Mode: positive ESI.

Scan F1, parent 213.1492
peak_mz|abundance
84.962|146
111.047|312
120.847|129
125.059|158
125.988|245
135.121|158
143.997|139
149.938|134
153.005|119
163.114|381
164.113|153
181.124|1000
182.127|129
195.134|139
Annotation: Ion formula probably C12H21O3+. Some main peaks are unassigned, so the spectrum may be mixed. Observed at 451 s.

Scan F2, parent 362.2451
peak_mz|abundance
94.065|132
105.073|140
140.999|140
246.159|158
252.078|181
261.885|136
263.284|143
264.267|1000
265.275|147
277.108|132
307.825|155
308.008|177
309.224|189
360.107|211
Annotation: Ion formula probably C18H37NO4P+. Some main peaks are unassigned, so the spectrum may be mixed. Observed at 454 s.

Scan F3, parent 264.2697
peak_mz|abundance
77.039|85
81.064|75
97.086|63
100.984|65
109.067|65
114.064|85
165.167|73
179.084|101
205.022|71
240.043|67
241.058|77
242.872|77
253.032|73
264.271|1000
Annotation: Ion formula probably C18H34N+. Possibly formed in the source. Observed at 455 s.

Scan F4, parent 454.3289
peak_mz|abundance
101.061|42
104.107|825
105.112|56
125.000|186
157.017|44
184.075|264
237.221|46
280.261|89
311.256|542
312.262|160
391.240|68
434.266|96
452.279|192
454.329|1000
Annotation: Tentatively the lipid LPC O-14:0 (C22H48NO6P, [M+H]+). A better scan would help confirm this. Estimated probability 0.52. Observed at 468 s.
Peak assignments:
454.329: precursor
184.075: C5H15NO4P+
125.000: C2H6O4P+
104.107: C5H14NO+

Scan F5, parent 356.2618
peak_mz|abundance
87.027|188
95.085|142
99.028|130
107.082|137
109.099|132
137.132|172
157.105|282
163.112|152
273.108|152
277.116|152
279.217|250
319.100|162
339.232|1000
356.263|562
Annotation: Fragments with one fitting formula: 107.082 C3H11N2O2+. No confident formula. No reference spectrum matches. Observed at 470 s.

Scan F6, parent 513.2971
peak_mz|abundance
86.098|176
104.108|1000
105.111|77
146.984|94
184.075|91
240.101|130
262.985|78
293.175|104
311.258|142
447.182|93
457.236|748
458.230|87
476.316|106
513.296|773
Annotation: Mass differences fit C4H8 to 457.236. Fragments with one fitting formula: 104.108 C5H14NO+. Possible markers: 104.108 (choline). No confident formula. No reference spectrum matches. Observed at 471 s.

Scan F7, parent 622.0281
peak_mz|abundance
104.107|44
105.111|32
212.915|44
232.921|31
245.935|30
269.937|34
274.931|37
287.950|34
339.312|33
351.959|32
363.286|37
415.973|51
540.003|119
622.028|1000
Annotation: Fragments with one fitting formula: 104.107 C5H14NO+. Possible markers: 104.107 (choline). No confident formula. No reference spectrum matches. Observed at 509 s.

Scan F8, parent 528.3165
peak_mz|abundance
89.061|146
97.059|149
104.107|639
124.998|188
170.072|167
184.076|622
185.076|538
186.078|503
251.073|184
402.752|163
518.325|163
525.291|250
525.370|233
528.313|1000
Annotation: Fragments with one fitting formula: 170.072 C10H8N3+, 104.107 C5H14NO+, 89.061 C4H9O2+. Possible markers: 104.107 (choline), 89.061 (polyethylene glycol unit). No confident formula. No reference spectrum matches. Observed at 510 s.

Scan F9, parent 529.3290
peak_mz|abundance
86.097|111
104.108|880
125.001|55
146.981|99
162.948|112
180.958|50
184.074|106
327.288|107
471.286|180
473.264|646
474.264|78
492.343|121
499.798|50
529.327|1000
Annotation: Fragments with one fitting formula: 104.108 C5H14NO+, 86.097 C5H12N+. Possible markers: 104.108 (choline). No confident formula. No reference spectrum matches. Observed at 526 s.

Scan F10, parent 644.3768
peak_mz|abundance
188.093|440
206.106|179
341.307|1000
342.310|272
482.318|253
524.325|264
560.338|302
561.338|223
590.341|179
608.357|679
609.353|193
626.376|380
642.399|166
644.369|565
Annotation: Mass differences fit 2 H2O to 608.357. No confident formula. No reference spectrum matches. Observed at 531 s.

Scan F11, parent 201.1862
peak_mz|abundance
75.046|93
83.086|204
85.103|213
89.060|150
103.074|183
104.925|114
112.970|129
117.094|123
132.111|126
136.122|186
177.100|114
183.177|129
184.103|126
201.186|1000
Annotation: Mass differences fit H2O to 183.177. Fragments with one fitting formula: 89.060 C4H9O2+, 83.086 C6H11+. Possible markers: 89.060 (polyethylene glycol unit). No confident formula. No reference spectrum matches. Observed at 534 s.

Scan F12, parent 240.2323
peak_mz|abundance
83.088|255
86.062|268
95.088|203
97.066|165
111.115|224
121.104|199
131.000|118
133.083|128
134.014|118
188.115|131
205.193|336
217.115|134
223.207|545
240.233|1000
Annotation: Composition C15H30NO+; not identified further. Observed at 539 s.

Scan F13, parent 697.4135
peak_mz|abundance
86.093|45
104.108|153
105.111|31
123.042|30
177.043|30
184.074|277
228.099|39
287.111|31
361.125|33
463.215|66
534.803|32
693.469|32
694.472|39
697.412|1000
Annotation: Fragments with one fitting formula: 104.108 C5H14NO+. Possible markers: 104.108 (choline). No confident formula. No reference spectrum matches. Observed at 556 s.

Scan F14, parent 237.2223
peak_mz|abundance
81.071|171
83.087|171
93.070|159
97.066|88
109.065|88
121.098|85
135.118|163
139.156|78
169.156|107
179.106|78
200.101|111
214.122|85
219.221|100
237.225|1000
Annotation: Fragments with one fitting formula: 135.118 C10H15+, 93.070 C7H9+, 81.071 C6H9+. No confident formula. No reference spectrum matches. Observed at 559 s.

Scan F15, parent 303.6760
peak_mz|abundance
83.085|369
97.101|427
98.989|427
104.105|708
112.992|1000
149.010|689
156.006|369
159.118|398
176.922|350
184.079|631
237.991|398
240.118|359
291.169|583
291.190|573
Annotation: Fragments with one fitting formula: 97.101 C7H13+. No confident formula. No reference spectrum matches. Observed at 561 s.

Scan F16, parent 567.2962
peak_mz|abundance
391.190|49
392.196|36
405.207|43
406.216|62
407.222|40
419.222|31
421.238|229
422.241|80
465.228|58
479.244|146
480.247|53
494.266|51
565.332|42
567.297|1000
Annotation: Ion C34H39N4O4+, likely [M+H]+ of C34H38N4O4; structure open. Class: Tetrapyrroles and derivatives. Estimated probability 0.82. Observed at 566 s.
Peak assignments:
567.297: precursor
421.238: C25H31N3O3+•
419.222: C25H29N3O3+•
407.222: C24H29N3O3+•
406.216: C24H28N3O3+
391.190: C23H25N3O3+•

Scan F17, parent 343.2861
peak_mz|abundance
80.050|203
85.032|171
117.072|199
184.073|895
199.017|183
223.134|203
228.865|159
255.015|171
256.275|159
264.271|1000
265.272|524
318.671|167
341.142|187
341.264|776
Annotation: Fragments with one fitting formula: 80.050 C5H6N+. No confident formula. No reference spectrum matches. Observed at 568 s.

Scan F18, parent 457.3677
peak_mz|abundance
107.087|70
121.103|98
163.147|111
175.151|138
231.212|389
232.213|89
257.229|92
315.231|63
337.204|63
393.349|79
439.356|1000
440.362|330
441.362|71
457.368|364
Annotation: Ion C30H49O3+, likely [M+H]+ of C30H48O3; structure open. Observed at 573 s.

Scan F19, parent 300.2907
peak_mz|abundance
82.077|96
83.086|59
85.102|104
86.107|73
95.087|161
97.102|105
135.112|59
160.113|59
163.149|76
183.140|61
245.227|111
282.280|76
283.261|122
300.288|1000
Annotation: Fragments with one fitting formula: 97.102 C7H13+, 85.102 C6H13+, 83.086 C6H11+. No confident formula. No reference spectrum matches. Observed at 577 s.

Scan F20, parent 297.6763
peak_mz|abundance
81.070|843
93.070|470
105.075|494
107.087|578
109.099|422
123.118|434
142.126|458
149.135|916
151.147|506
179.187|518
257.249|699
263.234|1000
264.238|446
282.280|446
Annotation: Fragments with one fitting formula: 93.070 C7H9+, 81.070 C6H9+. No confident formula. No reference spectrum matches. Observed at 577 s.

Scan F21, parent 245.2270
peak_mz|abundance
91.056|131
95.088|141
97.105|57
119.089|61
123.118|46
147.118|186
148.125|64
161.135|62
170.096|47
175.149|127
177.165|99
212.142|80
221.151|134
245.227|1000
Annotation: Ion formula probably C18H29+. A better scan would help confirm this. Observed at 579 s.

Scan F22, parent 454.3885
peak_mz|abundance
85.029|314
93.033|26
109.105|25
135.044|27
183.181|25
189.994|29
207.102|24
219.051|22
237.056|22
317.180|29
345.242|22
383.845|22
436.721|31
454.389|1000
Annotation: Ion formula probably C27H52NO4+. Estimated probability 0.58. Observed at 592 s.
Peak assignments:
454.389: precursor
207.102: C12H15O3+
135.044: C8H7O2+
85.029: C4H5O2+

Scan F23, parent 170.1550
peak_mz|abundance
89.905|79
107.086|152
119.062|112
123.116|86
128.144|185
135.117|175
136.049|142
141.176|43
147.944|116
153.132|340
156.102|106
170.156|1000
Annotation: Fragments with one fitting formula: 128.144 C8H18N+. No confident formula. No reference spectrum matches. Observed at 592 s.

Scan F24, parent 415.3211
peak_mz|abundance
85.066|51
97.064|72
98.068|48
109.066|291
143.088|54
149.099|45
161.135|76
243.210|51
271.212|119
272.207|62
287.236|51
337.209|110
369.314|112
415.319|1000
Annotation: Fragments with one fitting formula: 109.066 C7H9O+, 85.066 C5H9O+. No confident formula. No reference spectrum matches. Observed at 593 s.

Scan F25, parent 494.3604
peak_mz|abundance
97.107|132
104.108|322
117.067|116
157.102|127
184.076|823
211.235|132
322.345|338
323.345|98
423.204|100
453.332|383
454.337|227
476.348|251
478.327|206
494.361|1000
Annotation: Ion formula probably C25H53NO6P+. Observed at 611 s.

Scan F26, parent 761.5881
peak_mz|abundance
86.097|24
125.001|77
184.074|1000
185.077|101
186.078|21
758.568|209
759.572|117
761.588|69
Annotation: Likely the lipid PC 34:1 (C42H82NO8P, [M+H]+). What was isolated is the M+1 isotope of that ion. Estimated probability 0.87. Observed at 622 s.

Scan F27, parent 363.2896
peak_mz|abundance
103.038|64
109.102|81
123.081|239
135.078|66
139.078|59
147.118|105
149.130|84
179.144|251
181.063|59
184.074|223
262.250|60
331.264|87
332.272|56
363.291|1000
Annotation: Mass differences fit CH4O to 331.264. Fragments with one fitting formula: 147.118 C11H15+, 123.081 C8H11O+, 109.102 C8H13+. No confident formula. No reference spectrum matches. Observed at 635 s.

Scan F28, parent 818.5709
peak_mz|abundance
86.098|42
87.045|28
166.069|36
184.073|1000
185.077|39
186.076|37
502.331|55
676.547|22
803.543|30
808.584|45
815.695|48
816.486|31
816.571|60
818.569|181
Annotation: Ion formula probably C47H81NO8P+. Estimated probability 0.87. Observed at 635 s.
Peak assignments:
818.569: precursor
502.331: C26H49NO6P+
184.073: C9H12O4+•

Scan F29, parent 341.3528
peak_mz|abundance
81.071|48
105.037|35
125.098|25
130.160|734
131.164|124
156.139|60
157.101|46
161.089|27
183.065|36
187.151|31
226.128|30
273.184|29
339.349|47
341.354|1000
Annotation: Ion formula probably C21H45N2O+. Estimated probability 0.55. Observed at 688 s.
Peak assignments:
341.354: precursor
156.139: C9H18NO+
130.160: C8H20N+
81.071: C6H9+

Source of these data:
Sample origin: Mus musculus
Mass spectrometer: maXis 4G
Sample: material: peripheral blood plasma; setting: germ-free; extract: methanol; dose: undiluted
Title: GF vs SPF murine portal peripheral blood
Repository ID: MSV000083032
